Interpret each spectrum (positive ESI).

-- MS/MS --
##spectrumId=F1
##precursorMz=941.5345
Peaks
pic 231.1242 intensité 100 (C11H19O5+)
pic 213.1117 intensité 63 (C11H17O4+)
pic 377.1803 intensité 28 (C17H29O9+)
pic 255.2277 intensité 20
pic 232.1252 intensité 11
pic 214.1134 intensité 10
pic 273.2416 intensité 9 (C16H33O3+)
pic 505.2361 intensité 6 (C34H33O4+)
pic 341.1631 intensité 6
pic 881.3168 intensité 5
Result: Likely formula C45H80O20 ([M+H]+, ion C45H81O20+). (p = 0.84). RT 4.7 min.

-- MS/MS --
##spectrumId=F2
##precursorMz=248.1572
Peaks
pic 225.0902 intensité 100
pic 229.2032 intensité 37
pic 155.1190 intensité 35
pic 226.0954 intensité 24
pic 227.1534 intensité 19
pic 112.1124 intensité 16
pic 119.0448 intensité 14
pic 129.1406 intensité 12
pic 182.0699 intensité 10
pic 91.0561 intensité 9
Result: Formula: undetermined. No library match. RT 2.4 min.

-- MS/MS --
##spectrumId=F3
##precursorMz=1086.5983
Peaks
pic 213.1134 intensité 100 (C11H17O4+)
pic 231.1211 intensité 73 (C11H19O5+)
pic 214.1186 intensité 37
pic 1086.6075 intensité 25 (C51H92NO23+ (precursor))
pic 393.1885 intensité 16 (C21H29O7+)
pic 377.1732 intensité 15 (C24H25O4+)
pic 945.5078 intensité 15
pic 540.2415 intensité 15
pic 85.0273 intensité 13 (C4H5O2+)
pic 458.7228 intensité 11
Result: Likely formula C51H88O23 ([M+NH4]+, ion C51H92NO23+). Class: Organooxygen compounds. A better scan would help confirm this. (p = 0.90). RT 6.3 min.

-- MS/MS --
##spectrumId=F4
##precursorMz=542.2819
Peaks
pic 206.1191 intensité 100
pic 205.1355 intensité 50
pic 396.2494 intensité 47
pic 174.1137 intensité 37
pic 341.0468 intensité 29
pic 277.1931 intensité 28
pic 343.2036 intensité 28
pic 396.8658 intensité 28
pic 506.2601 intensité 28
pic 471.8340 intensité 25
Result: Mass differences fit 2 H2O to 506.2601. Formula: undetermined. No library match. RT 2.6 min.

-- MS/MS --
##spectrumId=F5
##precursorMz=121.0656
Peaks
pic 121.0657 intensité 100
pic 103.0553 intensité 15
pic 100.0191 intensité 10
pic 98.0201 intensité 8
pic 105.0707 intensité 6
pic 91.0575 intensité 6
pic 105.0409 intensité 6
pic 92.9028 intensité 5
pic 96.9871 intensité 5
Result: Best ion formula, uncertain: C8H9O+. RT 2.4 min.

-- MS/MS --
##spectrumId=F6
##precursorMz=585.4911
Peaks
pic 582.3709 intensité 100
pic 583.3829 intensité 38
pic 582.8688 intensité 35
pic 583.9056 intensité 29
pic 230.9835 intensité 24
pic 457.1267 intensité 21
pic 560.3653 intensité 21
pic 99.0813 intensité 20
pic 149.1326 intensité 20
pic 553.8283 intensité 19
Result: Best ion formula, uncertain: C36H66NaO4+. A better scan would help confirm this. Much of the strong signal is not assigned to this ion. RT 10.1 min.

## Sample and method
Sample origin: Homo sapiens
Acquired on: impact
Study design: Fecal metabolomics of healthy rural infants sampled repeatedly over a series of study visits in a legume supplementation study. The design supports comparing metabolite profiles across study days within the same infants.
Time: day 24
Material: feces
Clinical group: healthy
Extract: ethanol-water (9:1)
Method: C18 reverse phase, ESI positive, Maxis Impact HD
Project: Malawi Legume Study
Keywords: Stool, metabolomics
